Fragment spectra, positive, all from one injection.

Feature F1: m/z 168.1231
87.875, 3 / 87.877, 3 / 87.928, 3 / 89.060, 100 (C4H9O2+ loss of C2H9NO2) / 95.060, 4 / 118.990, 3 / 133.086, 9 (C6H13O3+ loss of H2O + NH3) / 133.860, 3 / 139.098, 4 / 140.101, 11
143.068, 3 / 150.055, 85 / 151.097, 65 (C6H15O4+ loss of NH3) / 158.042, 3
Interpretation: [M+NH4]+ of C6H14O4; best candidate, uncertain: Triethylene glycol, OCCOCCOCCO. Likely class: Organooxygen compounds. Retention time: 1.5 min.
Candidates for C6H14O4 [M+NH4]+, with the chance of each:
  Triethylene glycol, OCCOCCOCCO: 0.57
  none of these: 0.43

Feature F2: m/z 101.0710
59.061, 100 (C2H7N2+ loss of C2H2O) / 60.045, 15 (C2H6NO+ loss of C2H3N) / 79.986, 5 / 84.993, 4 / 86.988, 5 / 95.100, 4 / 101.071, 19 (C4H9N2O+ precursor)
Interpretation: C4H9N2O+; most likely C4H8N2O as [M+H]+. No structure assigned. Retention time: 0.3 min.
Candidates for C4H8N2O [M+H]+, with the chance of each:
  N-(methyliminomethyl)acetamide, CN=CNC(C)=O: 0.08
  N-(1-aminoethenyl)acetamide, C=C(N)NC(C)=O: 0.04
  none of these: 0.88

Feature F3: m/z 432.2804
87.044, 5 (C4H7O2+) / 89.060, 100 (C4H9O2+ (piece *CCOCCO)) / 107.070, 2 / 119.086, 8 (C9H11+) / 130.086, 4 / 131.070, 2 / 133.086, 64 (C6H13O3+ (piece *CCOCCOCCO)) / 135.080, 3 / 177.112, 11 (C8H17O4+ (piece *CCOCCOCCOCCO))
Interpretation: [M+NH4]+ of C18H38O10, probably Nonaethylene glycol, OCCOCCOCCOCCOCCOCCOCCOCCOCCO. Likely class: Organooxygen compounds. Retention time: 1.0 min.
Candidates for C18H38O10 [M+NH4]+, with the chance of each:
  Nonaethylene glycol, OCCOCCOCCOCCOCCOCCOCCOCCOCCO: 0.86
  none of these: 0.14

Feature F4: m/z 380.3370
57.070, 14 (C4H9+) / 71.086, 17 (C5H11+) / 73.065, 3 / 85.101, 17 (C6H13+) / 89.060, 100 / 99.117, 3 / 107.070, 6 (C4H11O3+) / 130.086, 5 / 133.086, 31 / 151.097, 5 (C6H15O4+)
177.112, 7 / 195.123, 18 (C8H19O5+) / 303.125, 4 / 363.311, 3
Interpretation: [M+NH4]+ of C20H42O5; probably 3,6,9,12-Tetraoxatetracosan-1-ol, CCCCCCCCCCCCOCCOCCOCCOCCO or a near isomer. Likely class: Organooxygen compounds. Retention time: 1.1 min.
Candidates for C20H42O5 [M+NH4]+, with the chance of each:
  3,6,9,12-Tetraoxatetracosan-1-ol, CCCCCCCCCCCCOCCOCCOCCOCCO: 0.80
  2-[2-[2-[2-(5-methylundecoxy)ethoxy]ethoxy]ethoxy]ethanol, CCCCCCC(C)CCCCOCCOCCOCCOCCO: 0.05
  none of these: 0.15

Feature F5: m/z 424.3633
57.070, 18 (C4H9+) / 71.086, 22 (C5H11+) / 73.065, 4 (C4H9O+) / 85.101, 16 (C6H13+) / 89.060, 100 / 97.101, 3 / 99.117, 4 / 107.070, 3 / 130.086, 4 / 133.086, 45
151.097, 5 (C6H15O4+) / 177.112, 8 / 195.123, 3 / 239.149, 6 (C10H23O6+)
Interpretation: Tentatively Laureth-5, CCCCCCCCCCCCOCCOCCOCCOCCOCCO or a related isomer (C22H46O6, [M+NH4]+). Likely class: Organooxygen compounds. Retention time: 1.0 min.
Candidates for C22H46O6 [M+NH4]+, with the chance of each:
  Laureth-5, CCCCCCCCCCCCOCCOCCOCCOCCOCCO: 0.69
  CCCCCC(C)CCCCCOCCOCCOCCOCCOCCO: 0.07
  CCCCCCCCC(C)CCOCCOCCOCCOCCOCCO: 0.06
  CCCCCCC(C)CCCCOCCOCCOCCOCCOCCO: 0.03
  none of these: 0.15

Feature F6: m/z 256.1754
65.933, 3 / 71.937, 3 / 87.044, 5 (C4H7O2+) / 89.060, 100 (C4H9O2+ (piece *CCOCCO)) / 93.971, 3 / 126.951, 3 / 130.086, 4 / 133.086, 71 (C6H13O3+ (piece *CCOCCOCCO)) / 136.949, 3 / 151.096, 8 (C6H15O4+ (piece *OCCOCCOCCO))
175.096, 4 (C8H15O4+ loss of C2H11NO2) / 177.112, 10 (C8H17O4+ (piece *CCOCCOCCOCCO)) / 195.122, 6 (C8H19O5+ (piece *OCCOCCOCCOCCO)) / 239.149, 29 (C10H23O6+ loss of NH3)
Interpretation: [M+NH4]+ of C10H22O6, probably pentaethylene glycol, OCCOCCOCCOCCOCCO. Likely class: Organooxygen compounds. Retention time: 1.4 min.
Candidates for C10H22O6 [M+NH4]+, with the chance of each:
  pentaethylene glycol, OCCOCCOCCOCCOCCO: 0.90
  none of these: 0.10

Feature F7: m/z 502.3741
57.070, 12 (C4H9+) / 71.086, 34 (C5H11+) / 85.101, 21 (C6H13+) / 87.044, 8 (C4H7O2+) / 89.060, 100 / 121.065, 42 (C8H9O+) / 133.086, 62 / 147.080, 11 (C10H11O+) / 165.091, 41 (C10H13O2+) / 177.112, 12
209.117, 12 (C12H17O3+) / 247.206, 24 (C17H27O+) / 291.232, 27 / 359.206, 7 (C18H31O7+)
Interpretation: Tentatively CCCCCCCCCc1ccc(OCCOCCOCCOCCOCCOCCO)cc1 or a related isomer (C27H48O7, [M+NH4]+). Likely class: Benzene and substituted derivatives. Retention time: 0.9 min.
Candidates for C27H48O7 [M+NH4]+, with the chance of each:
  CCCCCCC(C)(C)c1ccc(OCCOCCOCCOCCOCCOCCO)cc1: 0.21
  CCCCCCCCCc1ccc(OCCOCCOCCOCCOCCOCCO)cc1: 0.14
  none of these: 0.65

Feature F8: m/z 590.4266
57.070, 11 (C4H9+) / 71.086, 32 (C5H11+) / 85.101, 20 (C6H13+) / 87.044, 13 (C4H7O2+) / 89.060, 100 / 121.065, 19 (C8H9O+) / 133.086, 67 / 147.080, 10 (C10H11O+) / 149.096, 5 (C10H13O+) / 165.091, 21 (C10H13O2+)
177.112, 12 / 209.117, 5 (C12H17O3+) / 247.206, 29 (C17H27O+) / 291.232, 35 (C19H31O2+)
Interpretation: Tentatively CCCCCCCCCc1ccc(OCCOCCOCCOCCOCCOCCOCCOCCO)cc1 or a related isomer (C31H56O9, [M+NH4]+). Likely class: Phenol ethers. Retention time: 1.0 min.
Candidates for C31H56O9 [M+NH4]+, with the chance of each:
  CCCCCCCCCc1ccc(OCCOCCOCCOCCOCCOCCOCCOCCO)cc1: 0.30
  CCCCCCC(C)(C)c1ccc(OCCOCCOCCOCCOCCOCCOCCOCCO)cc1: 0.20
  none of these: 0.50

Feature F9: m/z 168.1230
89.060, 100 (C4H9O2+ (piece *CCOCCO)) / 107.070, 6 (C4H11O3+ (piece *OCCOCCO)) / 130.086, 3 / 133.086, 11 (C6H13O3+ loss of H2O + NH3) / 151.097, 69 (C6H15O4+ loss of NH3)
Interpretation: [M+NH4]+ of C6H14O4, probably Triethylene glycol, OCCOCCOCCO. Likely class: Organooxygen compounds. Retention time: 1.4 min.
Candidates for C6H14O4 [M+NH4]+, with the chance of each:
  Triethylene glycol, OCCOCCOCCO: 0.81
  none of these: 0.19

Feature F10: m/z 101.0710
59.061, 100 (C2H7N2+ loss of C2H2O) / 60.045, 21 (C2H6NO+ loss of C2H3N) / 81.064, 6 / 95.101, 6 / 101.071, 9 (C4H9N2O+ precursor)
Interpretation: C4H9N2O+; most likely C4H8N2O as [M+H]+. No structure assigned. Retention time: 0.7 min.
Candidates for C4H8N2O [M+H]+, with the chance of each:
  N-(methyliminomethyl)acetamide, CN=CNC(C)=O: 0.08
  N-(1-aminoethenyl)acetamide, C=C(N)NC(C)=O: 0.04
  none of these: 0.88

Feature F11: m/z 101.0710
59.061, 100 (C2H7N2+ loss of C2H2O) / 60.045, 12 (C2H6NO+ loss of C2H3N) / 60.902, 5 / 80.890, 5 / 91.067, 5 / 101.071, 10 (C4H9N2O+ precursor)
Interpretation: C4H9N2O+; most likely C4H8N2O as [M+H]+. No structure assigned. Retention time: 1.5 min.

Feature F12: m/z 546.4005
57.070, 10 (C4H9+) / 71.086, 33 (C5H11+) / 85.101, 20 (C6H13+) / 87.044, 9 (C4H7O2+) / 89.060, 100 / 121.065, 29 (C8H9O+) / 133.086, 66 / 147.080, 9 (C10H11O+) / 149.096, 5 (C10H13O+) / 165.091, 30 (C10H13O2+)
177.112, 11 / 209.117, 8 (C12H17O3+) / 247.206, 31 (C17H27O+) / 291.232, 33 (C19H31O2+)
Interpretation: Tentatively CCCCCCCCCc1ccc(OCCOCCOCCOCCOCCOCCOCCO)cc1 or a related isomer (C29H52O8, [M+NH4]+). Likely class: Benzene and substituted derivatives. Retention time: 1.0 min.
Candidates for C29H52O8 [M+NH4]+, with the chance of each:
  CCCCCCCCCc1ccc(OCCOCCOCCOCCOCCOCCOCCO)cc1: 0.22
  CCCCCCC(C)(C)c1ccc(OCCOCCOCCOCCOCCOCCOCCO)cc1: 0.18
  none of these: 0.60

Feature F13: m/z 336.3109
57.070, 16 (C4H9+) / 71.086, 20 (C5H11+) / 73.065, 2 / 85.101, 16 (C6H13+) / 89.060, 100 / 97.101, 2 / 99.117, 2 / 107.070, 5 (C4H11O3+) / 113.132, 2 / 130.086, 4
133.086, 23 / 151.097, 36 (C6H15O4+) / 303.124, 6 / 319.285, 2
Interpretation: Tentatively Triethylene Glycol Monododecyl Ether, CCCCCCCCCCCCOCCOCCOCCO or a related isomer (C18H38O4, [M+NH4]+). Likely class: Organooxygen compounds. Retention time: 0.9 min.
Candidates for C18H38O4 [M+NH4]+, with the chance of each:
  Triethylene Glycol Monododecyl Ether, CCCCCCCCCCCCOCCOCCOCCO: 0.70
  2-[2-[2-(10-methylundecoxy)ethoxy]ethoxy]ethanol, CC(C)CCCCCCCCCOCCOCCOCCO: 0.06
  2-[2-[2-(3-methylundecoxy)ethoxy]ethoxy]ethanol, CCCCCCCCC(C)CCOCCOCCOCCO: 0.05
  2-[2-[2-(9-methylundecoxy)ethoxy]ethoxy]ethanol, CCC(C)CCCCCCCCOCCOCCOCCO: 0.04
  2-[2-[2-(5-methylundecoxy)ethoxy]ethoxy]ethanol, CCCCCCC(C)CCCCOCCOCCOCCO: 0.03
  none of these: 0.12

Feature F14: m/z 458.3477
57.070, 10 (C4H9+) / 71.086, 41 (C5H11+) / 85.101, 24 (C6H13+) / 87.044, 6 (C4H7O2+) / 89.060, 100 / 121.065, 63 (C8H9O+) / 133.086, 69 / 147.080, 11 (C10H11O+) / 165.091, 62 (C10H13O2+) / 177.112, 11
209.117, 19 (C12H17O3+) / 247.206, 20 (C17H27O+) / 291.232, 23 / 315.180, 28 (C16H27O6+)
Interpretation: Tentatively CCCCCCCCCc1ccc(OCCOCCOCCOCCOCCO)cc1 or a related isomer (C25H44O6, [M+NH4]+). Likely class: Benzene and substituted derivatives. Retention time: 1.0 min.
Candidates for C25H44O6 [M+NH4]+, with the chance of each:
  CCCCCCC(C)(C)c1ccc(OCCOCCOCCOCCOCCO)cc1: 0.28
  CCCCCCCCCc1ccc(OCCOCCOCCOCCOCCO)cc1: 0.14
  none of these: 0.58

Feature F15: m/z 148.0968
56.050, 3 / 61.011, 3 / 74.060, 25 (C3H8NO+ loss of C3H6O2) / 85.052, 2 / 88.039, 13 (C3H6NO2+ loss of C3H8O) / 88.076, 4 / 96.093, 2 / 100.082, 2 / 102.037, 28 / 106.086, 4 (C4H12NO2+ loss of C2H2O)
112.076, 4 (C6H10NO+ loss of 2 H2O) / 129.024, 2 / 130.086, 100 (C6H12NO2+ loss of H2O) / 148.097, 41 (C6H14NO3+ precursor)
Interpretation: Ion formula C6H14NO3+; adduct and structure open. This scan alone may not settle the call. Retention time: 1.5 min.

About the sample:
Species: Komagataella phaffii
Mass spectrometer: Q Exactive HF
Study design: Untargeted LC-MS/MS metabolomics of the yeast Komagataella phaffii using HILIC separation in positive mode. Runs differ only in acquisition settings (mass range, collision energy); there is no biological comparison.
Run details: method: ZIC-pHILIC positive DDA, NCE 30
Data set: Komagataella phaffii metabolites Zic-pHILIC
